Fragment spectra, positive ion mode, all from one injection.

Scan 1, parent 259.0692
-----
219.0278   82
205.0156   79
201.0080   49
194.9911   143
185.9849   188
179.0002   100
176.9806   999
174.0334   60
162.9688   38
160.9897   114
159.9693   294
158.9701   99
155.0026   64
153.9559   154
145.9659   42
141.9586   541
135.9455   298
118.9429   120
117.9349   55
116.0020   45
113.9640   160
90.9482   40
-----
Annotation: Reads as metal adduct ion. Elutes at 4.2 min.

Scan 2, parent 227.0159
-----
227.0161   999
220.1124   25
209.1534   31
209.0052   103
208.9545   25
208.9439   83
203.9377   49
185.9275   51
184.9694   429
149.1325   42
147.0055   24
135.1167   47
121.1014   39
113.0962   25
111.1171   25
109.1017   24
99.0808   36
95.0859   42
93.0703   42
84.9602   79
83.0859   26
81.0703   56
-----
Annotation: Tentative composition C9H14Cl3+. Elutes at 4.5 min.
Peak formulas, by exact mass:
- 227.0161 precursor
- 184.9694 C6H8Cl3+ loss of C3H6
- 109.1017 C8H13+
- 95.0859 C7H11+
- 84.9602 CH3Cl2+
- 83.0859 C6H11+
- 81.0703 C6H9+

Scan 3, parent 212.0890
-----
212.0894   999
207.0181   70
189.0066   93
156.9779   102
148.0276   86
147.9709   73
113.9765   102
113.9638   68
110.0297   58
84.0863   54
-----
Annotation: Composition C8H15NNaO4+; not identified further. Another ion of the same compound would help confirm this. Elutes at 6.3 min.

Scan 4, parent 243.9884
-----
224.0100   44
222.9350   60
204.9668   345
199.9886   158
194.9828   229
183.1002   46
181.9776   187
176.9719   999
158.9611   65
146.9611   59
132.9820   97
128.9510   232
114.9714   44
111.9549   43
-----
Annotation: Reads as inorganic or metal-containing ion. Elutes at 6.2 min.

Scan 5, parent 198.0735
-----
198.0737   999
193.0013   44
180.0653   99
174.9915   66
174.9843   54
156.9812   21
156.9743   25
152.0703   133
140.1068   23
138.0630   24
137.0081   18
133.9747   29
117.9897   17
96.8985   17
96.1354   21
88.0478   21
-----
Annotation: Composition C7H13NNaO4+; not identified further. Another ion of the same compound would help confirm this. Elutes at 4.2 min.

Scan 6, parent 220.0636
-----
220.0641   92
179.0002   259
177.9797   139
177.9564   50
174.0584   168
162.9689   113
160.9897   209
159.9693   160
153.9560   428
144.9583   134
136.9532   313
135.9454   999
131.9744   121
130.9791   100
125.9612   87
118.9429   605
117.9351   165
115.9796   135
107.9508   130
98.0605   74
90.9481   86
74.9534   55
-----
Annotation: Tentative composition C8H14NO4S+. This spectrum alone may not be enough to confirm it. Some main peaks are unassigned, so the spectrum may be mixed. Elutes at 5.0 min.

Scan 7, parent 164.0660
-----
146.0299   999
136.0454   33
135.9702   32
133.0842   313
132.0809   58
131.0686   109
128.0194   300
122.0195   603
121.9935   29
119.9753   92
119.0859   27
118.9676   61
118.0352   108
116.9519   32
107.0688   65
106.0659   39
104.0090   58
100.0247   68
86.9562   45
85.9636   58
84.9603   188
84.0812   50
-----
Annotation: Losses from the precursor: C3H6 to 122.0195. Formula: undetermined. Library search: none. Elutes at 4.3 min.

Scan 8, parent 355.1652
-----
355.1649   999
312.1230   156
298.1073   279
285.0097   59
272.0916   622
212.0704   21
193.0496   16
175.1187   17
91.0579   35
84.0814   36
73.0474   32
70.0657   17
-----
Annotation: C20H23N2O4+; most likely C20H22N2O4 as [M+H]+. No structure assigned. Elutes at 4.2 min.
Peak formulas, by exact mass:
- 355.1649 precursor
- 312.1230 C18H18NO4+ loss of C2H5N
- 298.1073 C17H16NO4+ loss of C3H7N
- 272.0916 C15H14NO4+ loss of C5H9N
- 84.0814 C5H10N+

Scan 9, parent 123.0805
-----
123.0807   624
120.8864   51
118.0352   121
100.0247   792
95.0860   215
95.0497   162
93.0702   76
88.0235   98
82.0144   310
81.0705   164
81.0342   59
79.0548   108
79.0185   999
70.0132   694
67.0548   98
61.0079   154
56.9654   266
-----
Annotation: C8H11O+; most likely C8H10O as [M+H]+. No structure assigned. Elutes at 6.4 min.

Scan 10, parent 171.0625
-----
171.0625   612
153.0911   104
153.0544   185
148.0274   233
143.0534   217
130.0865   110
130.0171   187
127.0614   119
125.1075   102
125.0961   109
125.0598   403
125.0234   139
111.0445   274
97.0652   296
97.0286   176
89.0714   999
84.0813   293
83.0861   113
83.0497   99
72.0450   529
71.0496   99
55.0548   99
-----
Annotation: Small ions: 125.0234 C6H5O3+, 97.0286 C5H5O2+, 71.0496 C4H7O+, 55.0548 C4H7+. Formula: undetermined. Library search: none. Elutes at 4.2 min.

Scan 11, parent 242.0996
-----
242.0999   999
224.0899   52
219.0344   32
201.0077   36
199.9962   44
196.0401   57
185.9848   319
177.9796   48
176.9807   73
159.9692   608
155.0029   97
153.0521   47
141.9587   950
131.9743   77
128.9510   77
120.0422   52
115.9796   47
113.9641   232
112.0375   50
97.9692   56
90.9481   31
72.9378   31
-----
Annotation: Composition C9H17NNaO5+; not identified further. Another ion of the same compound would help confirm this. Some main peaks are unassigned, so the spectrum may be mixed. Elutes at 6.2 min.

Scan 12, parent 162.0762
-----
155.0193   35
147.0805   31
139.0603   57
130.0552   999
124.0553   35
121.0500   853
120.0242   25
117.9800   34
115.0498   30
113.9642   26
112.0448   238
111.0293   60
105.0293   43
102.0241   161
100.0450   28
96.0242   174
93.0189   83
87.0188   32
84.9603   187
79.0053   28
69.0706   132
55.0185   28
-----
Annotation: Composition C6H12NO4+; not identified further. Some main peaks are unassigned, so the spectrum may be mixed. Elutes at 6.4 min.

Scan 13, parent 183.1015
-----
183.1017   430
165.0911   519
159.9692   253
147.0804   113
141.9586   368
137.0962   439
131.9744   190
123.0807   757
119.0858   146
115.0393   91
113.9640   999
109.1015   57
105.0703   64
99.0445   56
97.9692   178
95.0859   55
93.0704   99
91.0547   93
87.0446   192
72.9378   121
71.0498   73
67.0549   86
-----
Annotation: C10H15O3+; most likely C10H14O3 as [M+H]+. No structure assigned. Elutes at 6.4 min.
Peak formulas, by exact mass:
- 183.1017 precursor
- 165.0911 C10H13O2+ loss of H2O
- 147.0804 C10H11O+ loss of 2 H2O
- 137.0962 C9H13O+ loss of CH2O2
- 123.0807 C8H11O+ loss of C2H4O2
- 119.0858 C9H11+ loss of CH2O2 + H2O
- 115.0393 C5H7O3+ loss of C5H8
- 109.1015 C8H13+ loss of C2H2O3
- 105.0703 C8H9+ loss of C2H6O3
- 99.0445 C5H7O2+ loss of C5H8O
- 95.0859 C7H11+ loss of C3H4O3
- 93.0704 C7H9+ loss of C3H6O3
- 91.0547 C7H7+ loss of C3H8O3
- 87.0446 C4H7O2+ loss of C6H8O
- 71.0498 C4H7O+
- 67.0549 C5H7+

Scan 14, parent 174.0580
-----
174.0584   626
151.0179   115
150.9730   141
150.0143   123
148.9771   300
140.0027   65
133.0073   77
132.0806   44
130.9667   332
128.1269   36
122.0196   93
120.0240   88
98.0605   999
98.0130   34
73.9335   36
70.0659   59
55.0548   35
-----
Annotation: C7H12NO2S+; most likely C7H11NO2S as [M+H]+. No structure assigned. Elutes at 6.1 min.

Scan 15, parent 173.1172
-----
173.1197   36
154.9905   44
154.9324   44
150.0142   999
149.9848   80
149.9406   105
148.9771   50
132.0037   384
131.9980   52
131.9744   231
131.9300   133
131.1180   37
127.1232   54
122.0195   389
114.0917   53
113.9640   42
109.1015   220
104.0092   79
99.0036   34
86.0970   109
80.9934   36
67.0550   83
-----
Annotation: Losses from the precursor: CH2O2 + H2O to 109.1015. Small ions: 127.1232 C7H15N2+, 114.0917 C6H12NO+, 109.1015 C8H13+, 67.0550 C5H7+. Formula: undetermined. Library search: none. Elutes at 5.7 min.

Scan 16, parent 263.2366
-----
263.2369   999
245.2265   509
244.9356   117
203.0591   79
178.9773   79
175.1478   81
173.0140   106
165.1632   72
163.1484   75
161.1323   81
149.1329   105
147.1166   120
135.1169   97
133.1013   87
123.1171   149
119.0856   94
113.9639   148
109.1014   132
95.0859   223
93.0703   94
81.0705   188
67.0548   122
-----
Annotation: C18H31O+; most likely C18H32O2 as [M+H-H2O]+. No structure assigned. Elutes at 5.6 min.
Peak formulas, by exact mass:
- 263.2369 precursor
- 245.2265 C18H29+ loss of H2O
- 175.1478 C13H19+ loss of C5H12O
- 165.1632 C12H21+ loss of C6H10O
- 163.1484 C12H19+
- 161.1323 C12H17+
- 149.1329 C11H17+
- 147.1166 C11H15+
- 135.1169 C10H15+
- 133.1013 C10H13+
- 123.1171 C9H15+
- 119.0856 C9H11+
- 109.1014 C8H13+
- 95.0859 C7H11+
- 93.0703 C7H9+
- 81.0705 C6H9+
- 67.0548 C5H7+

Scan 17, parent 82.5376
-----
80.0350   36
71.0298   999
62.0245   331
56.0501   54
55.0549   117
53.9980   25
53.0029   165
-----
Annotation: Formula: undetermined. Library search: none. Elutes at 5.8 min.

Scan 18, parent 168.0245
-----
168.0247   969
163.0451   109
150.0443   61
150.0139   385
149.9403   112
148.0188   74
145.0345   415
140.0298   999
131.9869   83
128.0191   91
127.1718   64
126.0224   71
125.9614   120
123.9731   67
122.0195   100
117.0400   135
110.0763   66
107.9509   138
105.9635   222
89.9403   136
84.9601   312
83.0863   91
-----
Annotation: Losses from the precursor: H2O to 150.0139, CO to 140.0298, CH2O2 to 122.0195. Formula: undetermined. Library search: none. Elutes at 4.6 min.

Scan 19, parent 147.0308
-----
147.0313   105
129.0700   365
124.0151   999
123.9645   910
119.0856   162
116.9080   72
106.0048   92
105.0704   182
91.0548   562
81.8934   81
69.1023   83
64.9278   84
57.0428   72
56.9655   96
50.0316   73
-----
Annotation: Formula: undetermined. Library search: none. Elutes at 6.5 min.

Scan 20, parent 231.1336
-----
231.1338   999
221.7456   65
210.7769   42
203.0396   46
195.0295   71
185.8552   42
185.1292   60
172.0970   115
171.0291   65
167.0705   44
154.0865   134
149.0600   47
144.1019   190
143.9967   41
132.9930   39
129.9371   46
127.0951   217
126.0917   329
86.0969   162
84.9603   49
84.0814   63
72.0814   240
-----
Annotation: Tentative composition C10H19N2O4+. Elutes at 4.2 min.
Peak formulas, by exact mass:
- 231.1338 precursor
- 185.1292 C9H17N2O2+ loss of CH2O2
- 172.0970 C8H14NO3+ loss of C2H5NO
- 167.0705 C9H11O3+ loss of CH8N2O
- 154.0865 C8H12NO2+ loss of C2H7NO2
- 149.0600 C9H9O2+ loss of CH10N2O2
- 144.1019 C7H14NO2+ loss of C3H5NO2
- 126.0917 C7H12NO+
- 86.0969 C5H12N+
- 84.0814 C5H10N+
- 72.0814 C4H10N+

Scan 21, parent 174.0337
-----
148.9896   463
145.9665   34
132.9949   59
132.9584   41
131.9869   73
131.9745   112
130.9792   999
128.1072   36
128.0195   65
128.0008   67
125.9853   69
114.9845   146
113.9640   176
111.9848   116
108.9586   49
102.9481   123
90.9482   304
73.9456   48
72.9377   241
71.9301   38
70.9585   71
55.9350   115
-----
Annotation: Reads as inorganic or metal-containing ion. Elutes at 4.3 min.

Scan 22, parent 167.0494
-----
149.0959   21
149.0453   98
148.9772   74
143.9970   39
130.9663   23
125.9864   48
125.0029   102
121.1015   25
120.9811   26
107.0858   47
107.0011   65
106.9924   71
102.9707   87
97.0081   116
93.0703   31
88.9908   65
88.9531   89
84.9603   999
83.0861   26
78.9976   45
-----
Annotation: Reads as calcium adduct ion (CaC6H11N2O+). Elutes at 4.4 min.

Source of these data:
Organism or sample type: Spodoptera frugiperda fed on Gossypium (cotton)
Mass spectrometer: Q Exactive
Preparation in this study: C18 reversed-phase UPLC on a Thermo Q Exactive, positive polarity, data-dependent MS/MS.
Material: larval faeces
Method: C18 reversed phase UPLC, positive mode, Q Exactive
Data set: Massive Cotton pos gutcontent faeces
